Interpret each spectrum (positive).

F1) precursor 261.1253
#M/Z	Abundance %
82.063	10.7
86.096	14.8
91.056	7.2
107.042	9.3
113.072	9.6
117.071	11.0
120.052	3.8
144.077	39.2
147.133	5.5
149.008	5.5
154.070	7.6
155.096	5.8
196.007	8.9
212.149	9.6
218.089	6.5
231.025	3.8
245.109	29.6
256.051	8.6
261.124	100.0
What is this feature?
Tentative composition C14H17N2O3+. This scan alone may not settle the call. Elutes at 4.0 min.

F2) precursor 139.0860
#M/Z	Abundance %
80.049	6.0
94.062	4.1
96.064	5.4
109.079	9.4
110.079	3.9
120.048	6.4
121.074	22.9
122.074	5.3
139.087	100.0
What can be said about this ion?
The ion is C7H11N2O+. This scan alone may not settle the call. Elutes at 4.5 min.

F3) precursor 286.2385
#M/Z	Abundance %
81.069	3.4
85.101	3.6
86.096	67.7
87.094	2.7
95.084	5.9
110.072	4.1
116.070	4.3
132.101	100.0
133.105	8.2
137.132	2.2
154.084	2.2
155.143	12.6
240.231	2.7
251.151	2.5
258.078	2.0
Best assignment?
Tentatively 2-(decanoylamino)hexanoic acid, CCCCCCCCCC(=O)NC(CCCC)C(=O)O or a related isomer (C16H31NO3, [M+H]+). Class: Carboxylic acids and derivatives. Confidence 0.51. Elutes at 4.5 min.
Peak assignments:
86.096 C5H12N+
95.084 C7H11+ (C9H21NO3 lost)
116.070 C5H10NO2+ (C11H22O lost)
132.101 C6H14NO2+ (C10H18O lost)
155.143 C10H19O+ (C6H13NO2 lost)
Chance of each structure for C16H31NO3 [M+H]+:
Leu-C10:0, CCCCCCCCCC(=O)NC(CC(C)C)C(=O)O 0.30
2-(decanoylamino)hexanoic acid, CCCCCCCCCC(=O)NC(CCCC)C(=O)O 0.04
2-(decanoylamino)-3-methylpentanoic acid, CCCCCCCCCC(=O)NC(C(=O)O)C(C)CC (in silico) 0.03
something else 0.63

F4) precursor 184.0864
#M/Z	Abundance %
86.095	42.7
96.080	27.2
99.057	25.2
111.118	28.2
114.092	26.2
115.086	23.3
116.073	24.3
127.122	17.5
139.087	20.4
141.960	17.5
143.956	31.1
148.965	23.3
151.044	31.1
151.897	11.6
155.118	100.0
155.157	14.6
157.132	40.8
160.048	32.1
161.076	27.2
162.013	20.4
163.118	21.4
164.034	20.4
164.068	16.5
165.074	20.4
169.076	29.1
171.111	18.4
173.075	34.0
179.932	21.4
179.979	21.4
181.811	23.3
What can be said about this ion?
Small ions: 139.087 C7H11N2O+, 114.092 C6H12NO+. Elutes at 4.4 min.

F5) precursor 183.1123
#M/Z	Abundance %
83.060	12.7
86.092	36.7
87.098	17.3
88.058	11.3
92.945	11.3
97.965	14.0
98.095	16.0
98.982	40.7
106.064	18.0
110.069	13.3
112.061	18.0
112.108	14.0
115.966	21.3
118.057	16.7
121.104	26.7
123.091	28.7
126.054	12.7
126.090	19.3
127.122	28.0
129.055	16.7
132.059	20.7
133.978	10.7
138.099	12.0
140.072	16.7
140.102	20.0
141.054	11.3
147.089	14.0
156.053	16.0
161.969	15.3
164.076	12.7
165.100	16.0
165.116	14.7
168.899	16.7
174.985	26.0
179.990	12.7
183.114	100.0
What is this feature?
Mass differences fit H2O to 165.100, C2H4O2 to 123.091. Small ions: 127.122 C7H15N2+, 98.095 C6H12N+. Elutes at 4.4 min.

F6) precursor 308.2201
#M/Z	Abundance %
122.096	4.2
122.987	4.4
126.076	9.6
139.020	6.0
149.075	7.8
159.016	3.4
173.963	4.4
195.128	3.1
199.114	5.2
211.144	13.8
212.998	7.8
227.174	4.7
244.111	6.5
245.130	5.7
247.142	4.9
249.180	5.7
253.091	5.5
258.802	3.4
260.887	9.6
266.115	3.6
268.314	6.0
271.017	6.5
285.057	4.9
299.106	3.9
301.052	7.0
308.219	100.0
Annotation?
The ion is C16H31NNaO3+. This ion alone may not settle the call. Elutes at 4.5 min.

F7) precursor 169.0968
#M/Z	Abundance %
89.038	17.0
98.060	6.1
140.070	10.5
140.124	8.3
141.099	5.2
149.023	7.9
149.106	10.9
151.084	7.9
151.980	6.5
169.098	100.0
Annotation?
Likely formula C8H12N2O2 ([M+H]+, ion C8H13N2O2+). Confidence 0.73. Elutes at 4.1 min.
Peak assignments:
89.038 C7H5+ (CH8N2O2 lost)
98.060 C5H8NO+ (C3H5NO lost)
140.070 C7H10NO2+ (CH3N lost)
151.084 C8H11N2O+ (H2O lost)
169.098 C8H13N2O2+ (precursor)
Chance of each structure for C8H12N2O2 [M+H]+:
2-ethyl-4,5,6,7-tetrahydro-[1,2]oxazolo[4,5-c]pyridin-3-one, CCn1oc2c(c1=O)CNCC2 0.11
4-(dimethylaminomethylidene)piperidine-2,3-dione, CN(C)C=C1CCNC(=O)C1=O 0.04
3-[2-[[(Z)-3-oxoprop-1-enyl]amino]ethylamino]prop-2-enal, O=CC=CNCCNC=CC=O 0.03
something else 0.82

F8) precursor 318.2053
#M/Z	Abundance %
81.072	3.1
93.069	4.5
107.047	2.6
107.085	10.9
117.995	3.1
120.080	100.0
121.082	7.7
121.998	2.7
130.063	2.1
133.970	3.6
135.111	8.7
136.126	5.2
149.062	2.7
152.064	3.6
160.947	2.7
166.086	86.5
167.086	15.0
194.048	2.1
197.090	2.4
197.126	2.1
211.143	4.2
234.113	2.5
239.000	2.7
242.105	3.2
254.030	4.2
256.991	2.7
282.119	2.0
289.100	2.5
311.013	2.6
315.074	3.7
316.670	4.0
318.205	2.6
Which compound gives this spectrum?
The ion is C19H28NO3+. Class: Carboxylic acids and derivatives. This scan alone may not settle the call. Confidence 0.98. Elutes at 4.1 min.
Peak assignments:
93.069 C7H9+
107.085 C8H11+
120.080 C8H10N+ (C11H18O3 lost)
166.086 C9H12NO2+ (C10H16O lost)
167.086 C13H11+ (C6H17NO3 lost)
318.205 C19H28NO3+ (precursor)

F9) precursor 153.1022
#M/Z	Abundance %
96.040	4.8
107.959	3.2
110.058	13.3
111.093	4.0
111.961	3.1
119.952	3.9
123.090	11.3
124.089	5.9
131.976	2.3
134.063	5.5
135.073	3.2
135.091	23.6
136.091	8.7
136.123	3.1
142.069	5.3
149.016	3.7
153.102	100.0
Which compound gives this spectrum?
Likely formula C8H12N2O ([M+H]+, ion C8H13N2O+). Elutes at 4.0 min.

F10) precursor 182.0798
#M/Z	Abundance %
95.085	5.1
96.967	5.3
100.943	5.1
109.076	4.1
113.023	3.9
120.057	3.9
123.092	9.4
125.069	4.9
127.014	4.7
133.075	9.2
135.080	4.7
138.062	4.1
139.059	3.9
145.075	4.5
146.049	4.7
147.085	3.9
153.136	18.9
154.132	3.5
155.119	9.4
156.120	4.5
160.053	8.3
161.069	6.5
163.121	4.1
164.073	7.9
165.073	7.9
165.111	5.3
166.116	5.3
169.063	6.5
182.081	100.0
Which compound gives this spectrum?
The ion is C9H12NO3+. This scan alone may not settle the call. Elutes at 4.0 min.

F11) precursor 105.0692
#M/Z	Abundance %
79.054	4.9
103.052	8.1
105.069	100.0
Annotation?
The ion is C8H9+. Elutes at 4.3 min.

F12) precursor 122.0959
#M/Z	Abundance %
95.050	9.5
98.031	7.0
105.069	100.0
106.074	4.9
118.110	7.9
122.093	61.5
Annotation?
Tentative formulas, best first: C8H12N+ (score 0.69, explains 48%). Mass differences fit NH3 to 105.069. Small ions: 105.069 C8H9+. Elutes at 4.3 min.

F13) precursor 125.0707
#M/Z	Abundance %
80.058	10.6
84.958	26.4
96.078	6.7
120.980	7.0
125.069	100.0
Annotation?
The ion is C6H9N2O+. This scan alone may not settle the call. Elutes at 3.9 min.

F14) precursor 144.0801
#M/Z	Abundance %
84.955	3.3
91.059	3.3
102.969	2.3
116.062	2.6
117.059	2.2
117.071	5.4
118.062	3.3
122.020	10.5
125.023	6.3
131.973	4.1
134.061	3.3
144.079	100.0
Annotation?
The ion is C10H10N+. This scan alone may not settle the call. Elutes at 4.1 min.

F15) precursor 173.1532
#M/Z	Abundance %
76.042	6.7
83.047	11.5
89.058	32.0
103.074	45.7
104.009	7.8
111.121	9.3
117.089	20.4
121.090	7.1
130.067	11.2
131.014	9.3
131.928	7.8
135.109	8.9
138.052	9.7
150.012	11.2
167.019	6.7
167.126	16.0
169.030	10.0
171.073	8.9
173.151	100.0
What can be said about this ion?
Likely formula C10H20O2 ([M+H]+, ion C10H21O2+). Elutes at 4.3 min.

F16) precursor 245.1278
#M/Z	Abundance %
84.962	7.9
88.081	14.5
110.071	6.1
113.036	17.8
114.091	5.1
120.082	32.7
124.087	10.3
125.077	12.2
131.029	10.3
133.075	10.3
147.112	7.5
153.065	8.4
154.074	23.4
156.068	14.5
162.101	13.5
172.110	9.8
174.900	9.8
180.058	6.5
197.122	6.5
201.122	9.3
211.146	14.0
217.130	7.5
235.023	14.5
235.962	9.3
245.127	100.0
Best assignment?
Tentative composition C14H17N2O2+. This scan alone may not settle the call. Elutes at 4.4 min.

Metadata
Sample origin: Escherichia coli
Acquired on: maXis 4G
Run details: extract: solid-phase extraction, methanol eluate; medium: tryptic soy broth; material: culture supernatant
Project: AMG Bloom Attack
